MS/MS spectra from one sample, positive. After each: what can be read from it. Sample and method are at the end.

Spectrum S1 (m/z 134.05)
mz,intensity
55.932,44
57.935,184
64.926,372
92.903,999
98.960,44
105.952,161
Reads as inorganic or metal-containing ion. Confidence 0.80. It comes off at 1039 s.

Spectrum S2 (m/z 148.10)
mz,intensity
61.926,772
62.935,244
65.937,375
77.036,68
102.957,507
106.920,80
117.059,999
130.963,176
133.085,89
Reads as inorganic or metal-containing ion. A better scan would help confirm this. Confidence 0.78. It comes off at 1039 s.

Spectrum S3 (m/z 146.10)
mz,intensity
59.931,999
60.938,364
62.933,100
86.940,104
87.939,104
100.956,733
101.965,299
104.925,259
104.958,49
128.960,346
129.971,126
Reads as inorganic or metal-containing ion. Confidence 0.80. It comes off at 1040 s.

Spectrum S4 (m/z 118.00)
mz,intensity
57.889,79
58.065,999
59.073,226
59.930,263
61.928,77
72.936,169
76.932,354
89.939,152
Reads as inorganic or metal-containing ion. A better scan would help confirm this. Confidence 0.78. It comes off at 1040 s.

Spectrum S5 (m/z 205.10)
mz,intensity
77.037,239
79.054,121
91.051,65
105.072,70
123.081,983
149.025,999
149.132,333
Fragments with one fitting formula: 79.054 C6H7+. It comes off at 1040 s.

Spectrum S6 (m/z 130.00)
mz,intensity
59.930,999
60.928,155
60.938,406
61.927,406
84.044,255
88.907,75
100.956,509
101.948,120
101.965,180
Reads as inorganic or metal-containing ion. Confidence 0.80. It comes off at 1040 s.

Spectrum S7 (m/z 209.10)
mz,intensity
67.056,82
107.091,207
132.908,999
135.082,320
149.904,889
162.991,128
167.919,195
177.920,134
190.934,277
Reads as inorganic or metal-containing ion. A better scan would help confirm this. Confidence 0.78. It comes off at 1041 s.

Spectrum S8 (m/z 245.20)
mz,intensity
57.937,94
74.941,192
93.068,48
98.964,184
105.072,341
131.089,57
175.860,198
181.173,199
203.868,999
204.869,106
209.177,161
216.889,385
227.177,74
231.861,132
Reads as inorganic or metal-containing ion. A better scan would help confirm this. Confidence 0.78. It comes off at 1041 s.

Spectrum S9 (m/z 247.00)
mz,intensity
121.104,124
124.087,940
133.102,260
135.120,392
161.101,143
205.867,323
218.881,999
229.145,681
Reads as inorganic or metal-containing ion. A better scan would help confirm this. Confidence 0.78. It comes off at 1041 s.

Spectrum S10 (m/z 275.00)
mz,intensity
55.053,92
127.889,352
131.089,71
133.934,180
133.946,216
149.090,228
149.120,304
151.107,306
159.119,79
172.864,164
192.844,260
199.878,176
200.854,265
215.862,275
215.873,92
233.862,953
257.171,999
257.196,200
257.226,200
Reads as inorganic or metal-containing ion. A better scan would help confirm this. Confidence 0.78. It comes off at 1041 s.

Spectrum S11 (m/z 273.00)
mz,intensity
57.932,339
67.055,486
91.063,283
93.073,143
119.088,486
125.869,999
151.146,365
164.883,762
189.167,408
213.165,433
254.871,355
Reads as inorganic or metal-containing ion. A better scan would help confirm this. Confidence 0.78. It comes off at 1041 s.

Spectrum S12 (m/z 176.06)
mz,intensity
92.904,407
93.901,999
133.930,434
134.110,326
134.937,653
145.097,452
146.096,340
Reads as inorganic or metal-containing ion. A better scan would help confirm this. Confidence 0.78. It comes off at 1041 s.

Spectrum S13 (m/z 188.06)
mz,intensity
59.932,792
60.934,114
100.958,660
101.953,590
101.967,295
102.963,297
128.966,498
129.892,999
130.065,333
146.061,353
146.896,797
Reads as inorganic or metal-containing ion. A better scan would help confirm this. Confidence 0.78. It comes off at 1042 s.

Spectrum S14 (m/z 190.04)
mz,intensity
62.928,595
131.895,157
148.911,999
Reads as inorganic or metal-containing ion. A better scan would help confirm this. Confidence 0.78. It comes off at 1042 s.

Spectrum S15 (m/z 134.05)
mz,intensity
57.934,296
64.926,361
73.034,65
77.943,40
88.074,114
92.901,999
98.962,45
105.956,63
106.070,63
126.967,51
Reads as inorganic or metal-containing ion. Confidence 0.80. It comes off at 1042 s.

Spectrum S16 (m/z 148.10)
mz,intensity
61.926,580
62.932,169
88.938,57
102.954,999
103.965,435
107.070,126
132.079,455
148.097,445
Reads as inorganic or metal-containing ion. Confidence 0.80. It comes off at 1042 s.

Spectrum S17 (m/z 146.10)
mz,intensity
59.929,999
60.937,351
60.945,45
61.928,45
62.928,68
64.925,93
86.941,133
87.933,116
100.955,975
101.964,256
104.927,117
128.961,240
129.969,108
Reads as inorganic or metal-containing ion. Confidence 0.80. It comes off at 1042 s.

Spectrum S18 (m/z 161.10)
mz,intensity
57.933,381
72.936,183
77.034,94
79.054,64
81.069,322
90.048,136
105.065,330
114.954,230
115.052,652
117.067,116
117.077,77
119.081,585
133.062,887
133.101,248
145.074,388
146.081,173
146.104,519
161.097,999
No confident match or formula. It comes off at 1042 s.

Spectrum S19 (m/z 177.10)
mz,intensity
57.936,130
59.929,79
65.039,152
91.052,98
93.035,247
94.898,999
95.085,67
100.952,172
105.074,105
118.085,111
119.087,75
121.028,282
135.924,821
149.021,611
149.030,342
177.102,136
Fragments with one fitting formula: 65.039 C5H5+. It comes off at 1043 s.

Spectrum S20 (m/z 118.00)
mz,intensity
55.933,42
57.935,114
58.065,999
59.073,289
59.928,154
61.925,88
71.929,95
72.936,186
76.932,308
Reads as inorganic or metal-containing ion. A better scan would help confirm this. Confidence 0.78. It comes off at 1043 s.

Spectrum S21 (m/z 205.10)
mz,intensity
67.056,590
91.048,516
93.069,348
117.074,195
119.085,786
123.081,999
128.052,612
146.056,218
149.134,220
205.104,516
Unassigned. It comes off at 1043 s.

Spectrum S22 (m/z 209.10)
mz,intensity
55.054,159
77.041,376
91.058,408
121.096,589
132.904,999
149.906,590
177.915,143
Reads as inorganic or metal-containing ion. A better scan would help confirm this. Confidence 0.78. It comes off at 1043 s.

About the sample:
Species: Mus musculus
Instrument: ABI Sciex 5600 TripleTOF
Genotype: wild type
Treatment: none (chow diet)
Material: serum
This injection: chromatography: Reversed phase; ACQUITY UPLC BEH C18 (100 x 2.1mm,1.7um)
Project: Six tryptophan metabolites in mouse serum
